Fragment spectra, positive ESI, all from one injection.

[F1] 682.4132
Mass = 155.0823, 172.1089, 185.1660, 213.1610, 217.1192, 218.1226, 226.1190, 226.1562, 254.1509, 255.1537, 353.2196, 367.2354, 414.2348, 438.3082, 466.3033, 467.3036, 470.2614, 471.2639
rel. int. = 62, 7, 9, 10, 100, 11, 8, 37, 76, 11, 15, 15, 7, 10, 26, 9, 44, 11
Best ion formula, uncertain: C32H56N7O9+. Estimated probability 0.58. Eluted at 202 s.
Assigned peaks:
155.0823 C7H11N2O2+
172.1089 C7H14N3O2+
185.1660 C10H21N2O+
213.1610 C11H21N2O2+
217.1192 C9H17N2O4+
226.1190 C10H16N3O3+
226.1562 C11H20N3O2+
254.1509 C12H20N3O3+
467.3036 C26H43O7+

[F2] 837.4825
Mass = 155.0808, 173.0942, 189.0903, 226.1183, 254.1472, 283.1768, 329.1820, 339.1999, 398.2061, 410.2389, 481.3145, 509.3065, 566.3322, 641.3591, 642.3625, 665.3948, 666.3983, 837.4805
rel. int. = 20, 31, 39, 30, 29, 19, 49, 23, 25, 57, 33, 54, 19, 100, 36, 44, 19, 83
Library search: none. Formula: undetermined. Eluted at 209 s.

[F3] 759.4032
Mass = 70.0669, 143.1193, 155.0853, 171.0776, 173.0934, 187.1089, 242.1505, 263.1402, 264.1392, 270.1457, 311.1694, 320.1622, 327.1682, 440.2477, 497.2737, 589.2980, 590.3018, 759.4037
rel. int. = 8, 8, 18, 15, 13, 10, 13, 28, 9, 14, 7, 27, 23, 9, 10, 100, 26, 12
C36H55N8O10+; most likely C36H54N8O10 as [M+H]+. No structure assigned. Estimated probability 0.78. Eluted at 227 s.
Assigned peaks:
143.1193 C7H15N2O+
171.0776 C7H11N2O3+
173.0934 C7H13N2O3+
187.1089 C8H15N2O3+
242.1505 C11H20N3O3+
263.1402 C14H19N2O3+
264.1392 C18H18NO+
270.1457 C12H20N3O4+
311.1694 C9H23N6O6+
759.4037 C36H55N8O10+ precursor

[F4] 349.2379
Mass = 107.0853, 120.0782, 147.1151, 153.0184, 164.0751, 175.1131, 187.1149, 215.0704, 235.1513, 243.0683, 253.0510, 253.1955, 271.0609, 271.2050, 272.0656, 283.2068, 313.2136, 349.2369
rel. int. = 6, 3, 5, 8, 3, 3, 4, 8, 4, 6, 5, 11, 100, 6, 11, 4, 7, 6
Ion formula C21H33O4+; adduct and structure open. This scan alone may not settle the call. Some main peaks are unassigned, so the spectrum may be mixed. Eluted at 234 s.

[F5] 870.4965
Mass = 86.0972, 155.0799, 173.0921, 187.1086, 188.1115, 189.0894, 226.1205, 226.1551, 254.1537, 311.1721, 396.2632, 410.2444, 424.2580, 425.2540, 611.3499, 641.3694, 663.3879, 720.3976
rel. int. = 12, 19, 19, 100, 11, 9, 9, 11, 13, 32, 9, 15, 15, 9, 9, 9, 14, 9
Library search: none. Formula: undetermined. Low-mass fragments fit 86.0972 C5H12N+. Eluted at 250 s.

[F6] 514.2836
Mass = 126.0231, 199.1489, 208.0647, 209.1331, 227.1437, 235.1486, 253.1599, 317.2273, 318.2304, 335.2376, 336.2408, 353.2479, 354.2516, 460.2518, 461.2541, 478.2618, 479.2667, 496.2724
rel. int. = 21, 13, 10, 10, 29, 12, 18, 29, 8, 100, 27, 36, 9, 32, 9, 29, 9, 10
Likely 7-oxo-taurodeoxycholate, CC(CCC(=O)NCCS(=O)(=O)O)C1CCC2C3C(=O)CC4CC(O)CCC4(C)C3CC(O)C12C (C26H43NO7S, [M+H]+). Class: Steroids and steroid derivatives. Estimated probability 0.70. Eluted at 256 s.
Assigned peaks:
126.0231 C2H8NO3S+
199.1489 C15H19+
208.0647 C7H14NO4S+ (piece *C(C)CCC(=O)NCCS(=O)(=O)O)
209.1331 C16H17+
227.1437 C16H19O+
235.1486 C18H19+
253.1599 C18H21O+
317.2273 C24H29+
335.2376 C24H31O+
353.2479 C24H33O2+
Chance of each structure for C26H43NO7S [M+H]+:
7-oxo-taurodeoxycholate, CC(CCC(=O)NCCS(=O)(=O)O)C1CCC2C3C(=O)CC4CC(O)CCC4(C)C3CC(O)C12C, p=0.70
none of these, p=0.30

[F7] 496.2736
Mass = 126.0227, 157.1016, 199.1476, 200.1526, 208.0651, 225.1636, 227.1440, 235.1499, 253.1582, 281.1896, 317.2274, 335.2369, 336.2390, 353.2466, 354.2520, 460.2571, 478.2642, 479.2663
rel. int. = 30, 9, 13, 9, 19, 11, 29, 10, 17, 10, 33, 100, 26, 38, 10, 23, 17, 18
[M+H-H2O]+ of C26H43NO7S; a weak lead is 7-oxo-taurodeoxycholate, CC(CCC(=O)NCCS(=O)(=O)O)C1CCC2C3C(=O)CC4CC(O)CCC4(C)C3CC(O)C12C or something close to it. Estimated probability 0.52. Eluted at 257 s.
Assigned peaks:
126.0227 C2H8NO3S+
157.1016 C12H13+
208.0651 C7H14NO4S+
227.1440 C16H19O+
235.1499 C18H19+
317.2274 C24H29+
335.2369 C24H31O+
460.2571 C26H38NO4S+ loss of 2 H2O
478.2642 C26H40NO5S+ loss of H2O
Chance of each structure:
7-oxo-taurodeoxycholate, CC(CCC(=O)NCCS(=O)(=O)O)C1CCC2C3C(=O)CC4CC(O)CCC4(C)C3CC(O)C12C as [M+H-H2O]+, p=0.28
CC(CCC(=O)NCCS(=O)(=O)O)C1CCC2C3=CCC4CC(O)CCC4(C)C3CC(=O)C21C as [M+H]+ (in silico), p=0.09
none of these, p=0.63

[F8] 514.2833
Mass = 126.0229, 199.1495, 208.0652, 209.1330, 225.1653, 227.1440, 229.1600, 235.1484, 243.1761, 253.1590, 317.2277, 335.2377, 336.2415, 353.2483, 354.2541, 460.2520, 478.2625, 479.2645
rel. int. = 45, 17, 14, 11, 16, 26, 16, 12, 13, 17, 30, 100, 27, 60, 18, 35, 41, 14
[M+H]+ of C26H43NO7S; best candidate, uncertain: 7-oxo-taurodeoxycholate, CC(CCC(=O)NCCS(=O)(=O)O)C1CCC2C3C(=O)CC4CC(O)CCC4(C)C3CC(O)C12C. Class: Steroids and steroid derivatives. Estimated probability 0.70. Eluted at 257 s.
Assigned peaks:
126.0229 C2H8NO3S+
199.1495 C15H19+
208.0652 C7H14NO4S+
209.1330 C16H17+
225.1653 C17H21+
227.1440 C16H19O+
229.1600 C16H21O+
235.1484 C18H19+
243.1761 C17H23O+
253.1590 C18H21O+
317.2277 C24H29+
335.2377 C24H31O+
353.2483 C24H33O2+
478.2625 C26H40NO5S+ loss of 2 H2O
Chance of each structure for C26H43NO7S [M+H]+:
7-oxo-taurodeoxycholate, CC(CCC(=O)NCCS(=O)(=O)O)C1CCC2C3C(=O)CC4CC(O)CCC4(C)C3CC(O)C12C, p=0.70
none of these, p=0.30

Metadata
Source: Acinonyx jubatus
MS platform: maXis
Preparation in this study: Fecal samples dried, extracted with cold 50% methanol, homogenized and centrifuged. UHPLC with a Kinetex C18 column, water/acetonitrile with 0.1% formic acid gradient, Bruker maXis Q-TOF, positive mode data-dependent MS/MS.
Sample: treatment: diet transition phase 3; extract: 50% methanol; material: feces; method: C18 UHPLC, maXis Q-TOF, positive mode
Project: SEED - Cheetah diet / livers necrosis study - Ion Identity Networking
